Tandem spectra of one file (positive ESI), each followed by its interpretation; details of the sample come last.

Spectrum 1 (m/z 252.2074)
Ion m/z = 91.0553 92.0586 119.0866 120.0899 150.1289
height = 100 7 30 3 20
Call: Candidate ion formulas, none certain: C14H26N3O+ (score 0.53, explains 78%). The first would be C14H25N3O as [M+H]+. Assuming C14H26N3O+: main product ions: 150.1289 C10H16N+, 119.0866 C9H11+, 91.0553 C7H7+.

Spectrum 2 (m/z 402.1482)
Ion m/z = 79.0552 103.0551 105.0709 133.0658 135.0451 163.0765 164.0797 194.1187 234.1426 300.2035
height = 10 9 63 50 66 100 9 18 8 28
assignment = [C6H7+] [C8H7+] [C8H9+] [C9H9O+] [C8H7O2+] [C10H11O2+] - [C11H16NO2+] - -
Call: Tentative composition C20H24N3O4S+. Confidence 0.70.
Structure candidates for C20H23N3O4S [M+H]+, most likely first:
  0.13 CCC(NC(=O)NC1CCN(Cc2cccs2)C1=O)c1ccc2c(c1)OCO2
  0.87 something else

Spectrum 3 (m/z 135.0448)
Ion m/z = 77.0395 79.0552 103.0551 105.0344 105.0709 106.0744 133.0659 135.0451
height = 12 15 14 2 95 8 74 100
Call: Tentative composition C8H7O2+. The call may need more than this one scan. Much of the strong signal is not assigned to this ion.
